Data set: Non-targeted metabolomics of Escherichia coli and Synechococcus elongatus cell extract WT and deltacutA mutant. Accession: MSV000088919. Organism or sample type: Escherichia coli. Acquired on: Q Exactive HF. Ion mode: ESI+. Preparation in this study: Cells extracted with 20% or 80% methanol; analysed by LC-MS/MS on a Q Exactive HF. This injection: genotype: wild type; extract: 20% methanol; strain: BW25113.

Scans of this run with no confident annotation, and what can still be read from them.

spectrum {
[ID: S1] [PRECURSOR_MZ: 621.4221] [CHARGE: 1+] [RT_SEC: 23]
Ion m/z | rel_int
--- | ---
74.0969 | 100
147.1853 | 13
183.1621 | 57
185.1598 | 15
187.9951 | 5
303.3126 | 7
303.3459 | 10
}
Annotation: Low-mass fragments fit 74.0969 C4H12N+. Ranked ion formulas (unconfirmed): C33H57N4O7+ (68% of fragment height).

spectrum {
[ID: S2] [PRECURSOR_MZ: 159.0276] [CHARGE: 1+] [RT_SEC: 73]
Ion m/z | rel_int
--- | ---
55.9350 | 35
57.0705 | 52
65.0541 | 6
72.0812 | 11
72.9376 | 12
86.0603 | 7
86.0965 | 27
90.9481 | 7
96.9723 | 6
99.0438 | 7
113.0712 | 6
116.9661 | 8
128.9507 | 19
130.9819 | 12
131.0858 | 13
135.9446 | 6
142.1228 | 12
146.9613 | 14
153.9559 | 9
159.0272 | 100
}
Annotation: Low-mass fragments fit 99.0438 C5H7O2+.

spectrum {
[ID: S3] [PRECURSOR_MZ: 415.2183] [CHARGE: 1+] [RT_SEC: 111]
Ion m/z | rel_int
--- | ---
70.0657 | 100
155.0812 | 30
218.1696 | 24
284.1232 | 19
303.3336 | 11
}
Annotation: Likely formula C18H30N4O7 ([M+H]+, ion C18H31N4O7+). Likely class: Polypeptides. A better scan would help confirm this. (p = 0.91).
Chance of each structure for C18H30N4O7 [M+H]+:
  CC(C)CC(NC(=O)C(CCC(=O)O)NC(=O)CNC(=O)C1CCCN1)C(=O)O (in silico), p=10%
  CCC(C)C(NC(=O)C(CCC(=O)O)NC(=O)CNC(=O)C1CCCN1)C(=O)O (in silico), p=7%
  none of these, p=83%
Peak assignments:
  70.0657 C4H8N+
  155.0812 C7H11N2O2+

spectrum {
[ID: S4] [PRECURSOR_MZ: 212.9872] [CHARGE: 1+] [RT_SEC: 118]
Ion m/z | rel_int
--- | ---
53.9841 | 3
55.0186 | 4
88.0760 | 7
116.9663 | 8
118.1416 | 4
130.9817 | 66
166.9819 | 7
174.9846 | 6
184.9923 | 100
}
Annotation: Precursor loses CO to 184.9923.

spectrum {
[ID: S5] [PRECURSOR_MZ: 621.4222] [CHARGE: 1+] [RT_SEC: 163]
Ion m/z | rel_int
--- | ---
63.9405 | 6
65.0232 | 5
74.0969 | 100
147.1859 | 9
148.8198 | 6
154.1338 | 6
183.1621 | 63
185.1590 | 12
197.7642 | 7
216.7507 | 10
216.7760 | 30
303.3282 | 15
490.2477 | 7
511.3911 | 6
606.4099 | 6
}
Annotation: Low-mass fragments fit 154.1338 C8H16N3+, 74.0969 C4H12N+.

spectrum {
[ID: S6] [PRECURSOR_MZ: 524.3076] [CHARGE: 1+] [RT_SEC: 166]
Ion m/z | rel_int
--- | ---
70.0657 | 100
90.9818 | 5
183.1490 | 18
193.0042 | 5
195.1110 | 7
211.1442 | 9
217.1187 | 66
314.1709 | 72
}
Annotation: Likely formula C25H41N5O7 ([M+H]+, ion C25H42N5O7+). A better scan would help confirm this. (p = 0.93).
Chance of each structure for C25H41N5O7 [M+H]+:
  CCC(C)C(NC(=O)C1CCCN1)C(=O)N1CCCC1C(=O)N1CCCC1C(=O)NC(C(=O)O)C(C)O (in silico), p=11%
  none of these, p=89%
Peak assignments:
  70.0657 C4H8N+
  183.1490 C10H19N2O+
  211.1442 C11H19N2O2+
  217.1187 C9H17N2O4+
  314.1709 C14H24N3O5+

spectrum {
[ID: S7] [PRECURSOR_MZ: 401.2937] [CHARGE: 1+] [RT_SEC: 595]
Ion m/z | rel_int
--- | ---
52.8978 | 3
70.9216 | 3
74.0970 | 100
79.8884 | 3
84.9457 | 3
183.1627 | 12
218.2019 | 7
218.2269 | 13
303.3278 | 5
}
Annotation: Low-mass fragments fit 74.0970 C4H12N+. Ranked ion formulas (unconfirmed): C28H37N2+ (35% of fragment height).

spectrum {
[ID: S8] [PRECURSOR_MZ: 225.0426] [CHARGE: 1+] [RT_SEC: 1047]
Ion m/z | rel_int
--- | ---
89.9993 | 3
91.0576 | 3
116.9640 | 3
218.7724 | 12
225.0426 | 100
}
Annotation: Reads as inorganic or metal-containing ion. (p = 0.65)
